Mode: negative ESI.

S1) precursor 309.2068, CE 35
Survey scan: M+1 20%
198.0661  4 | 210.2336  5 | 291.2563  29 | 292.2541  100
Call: The ion is C18H29O4-. This scan alone may not settle the call. Some main peaks are unassigned, so the spectrum may be mixed. Elutes at 76.0 min.

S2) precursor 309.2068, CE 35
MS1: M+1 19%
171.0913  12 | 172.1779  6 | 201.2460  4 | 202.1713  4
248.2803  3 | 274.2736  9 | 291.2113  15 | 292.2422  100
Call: The ion is C18H29O4-. This scan alone may not settle the call. Some main peaks are unassigned, so the spectrum may be mixed. Elutes at 75.0 min.

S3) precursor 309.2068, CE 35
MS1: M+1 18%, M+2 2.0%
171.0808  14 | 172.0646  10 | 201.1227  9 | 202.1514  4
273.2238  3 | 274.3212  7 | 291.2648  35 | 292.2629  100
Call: The ion is C18H29O4-. This scan alone may not settle the call. Some main peaks are unassigned, so the spectrum may be mixed. Elutes at 75.1 min.

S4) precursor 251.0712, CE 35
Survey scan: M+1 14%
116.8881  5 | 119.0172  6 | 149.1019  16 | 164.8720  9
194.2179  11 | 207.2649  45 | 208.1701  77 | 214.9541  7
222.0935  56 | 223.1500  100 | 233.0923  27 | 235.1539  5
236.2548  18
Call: The ion is C16H11O3-. This scan alone may not settle the call. Elutes at 74.6 min.

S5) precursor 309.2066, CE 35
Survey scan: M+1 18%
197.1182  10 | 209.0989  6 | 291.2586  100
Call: The ion is C18H29O4-. This scan alone may not settle the call. Some main peaks are unassigned, so the spectrum may be mixed. Elutes at 75.7 min.

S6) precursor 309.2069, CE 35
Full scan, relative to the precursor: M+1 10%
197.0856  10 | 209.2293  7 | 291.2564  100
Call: The ion is C18H29O4-. This scan alone may not settle the call. Some main peaks are unassigned, so the spectrum may be mixed. Elutes at 75.7 min.

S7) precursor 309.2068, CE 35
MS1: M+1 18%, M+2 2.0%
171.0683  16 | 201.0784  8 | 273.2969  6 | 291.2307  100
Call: The ion is C18H29O4-. This scan alone may not settle the call. Some main peaks are unassigned, so the spectrum may be mixed. Elutes at 75.0 min.

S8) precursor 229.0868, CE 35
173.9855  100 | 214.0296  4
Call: Best ion formula, uncertain: C14H13O3-. This scan alone may not settle the call. Some main peaks are unassigned, so the spectrum may be mixed. Elutes at 75.3 min.

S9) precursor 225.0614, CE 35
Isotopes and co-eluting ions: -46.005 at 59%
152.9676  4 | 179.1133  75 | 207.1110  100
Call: Best ion formula, uncertain: C7H13O8-. Some main peaks are unassigned, so the spectrum may be mixed. Elutes at 74.6 min.

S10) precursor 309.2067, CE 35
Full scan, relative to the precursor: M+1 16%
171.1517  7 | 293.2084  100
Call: Best ion formula, uncertain: C18H29O4-. Some main peaks are unassigned, so the spectrum may be mixed. Elutes at 75.3 min.

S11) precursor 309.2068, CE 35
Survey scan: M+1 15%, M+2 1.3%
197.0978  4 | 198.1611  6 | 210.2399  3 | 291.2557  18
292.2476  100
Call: The ion is C18H29O4-. This scan alone may not settle the call. Some main peaks are unassigned, so the spectrum may be mixed. Elutes at 75.9 min.

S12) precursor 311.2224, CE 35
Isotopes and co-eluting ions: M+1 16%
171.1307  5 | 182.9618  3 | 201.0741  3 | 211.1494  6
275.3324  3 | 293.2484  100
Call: Best ion formula, uncertain: C18H31O4-. Some main peaks are unassigned, so the spectrum may be mixed. Elutes at 75.4 min.

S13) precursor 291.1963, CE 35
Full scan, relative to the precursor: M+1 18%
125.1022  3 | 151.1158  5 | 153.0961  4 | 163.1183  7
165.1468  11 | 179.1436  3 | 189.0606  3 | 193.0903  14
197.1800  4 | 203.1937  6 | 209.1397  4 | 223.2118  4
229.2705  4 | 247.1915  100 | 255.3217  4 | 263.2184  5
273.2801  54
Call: The ion is C18H27O3-. This ion alone may not settle the call. Some main peaks are unassigned, so the spectrum may be mixed. Elutes at 76.0 min.

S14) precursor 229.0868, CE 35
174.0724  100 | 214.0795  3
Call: Best ion formula, uncertain: C14H13O3-. Some main peaks are unassigned, so the spectrum may be mixed. Elutes at 75.4 min.

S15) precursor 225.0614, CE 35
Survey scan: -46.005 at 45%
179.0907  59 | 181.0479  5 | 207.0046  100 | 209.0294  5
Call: Best ion formula, uncertain: C7H13O8-. Some main peaks are unassigned, so the spectrum may be mixed. Elutes at 75.5 min.

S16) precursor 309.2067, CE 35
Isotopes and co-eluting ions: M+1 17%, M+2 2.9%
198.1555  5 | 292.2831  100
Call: The ion is C18H29O4-. This scan alone may not settle the call. Some main peaks are unassigned, so the spectrum may be mixed. Elutes at 76.0 min.

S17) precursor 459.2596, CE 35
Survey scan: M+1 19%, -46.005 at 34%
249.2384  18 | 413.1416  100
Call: Best ion formula, uncertain: C23H39O9-. Some main peaks are unassigned, so the spectrum may be mixed. Elutes at 75.9 min.

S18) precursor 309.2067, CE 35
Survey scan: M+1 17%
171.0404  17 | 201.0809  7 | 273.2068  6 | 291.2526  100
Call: Best ion formula, uncertain: C18H29O4-. Some main peaks are unassigned, so the spectrum may be mixed. Elutes at 75.1 min.

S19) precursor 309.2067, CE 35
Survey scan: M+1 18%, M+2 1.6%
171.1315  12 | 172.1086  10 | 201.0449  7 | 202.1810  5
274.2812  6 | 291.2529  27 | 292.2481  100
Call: The ion is C18H29O4-. This scan alone may not settle the call. Some main peaks are unassigned, so the spectrum may be mixed. Elutes at 75.0 min.

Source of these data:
Listed for the study as a whole: Petroselinum crispum, blank sample
Mass spectrometer: LTQ-FT (Thermo Fisher Scientific)
This injection: organism: Petroselinum crispum; tissue: shoot; treatment: cultivation shelf grown
Project: LC-MS analysis of parsley
Repository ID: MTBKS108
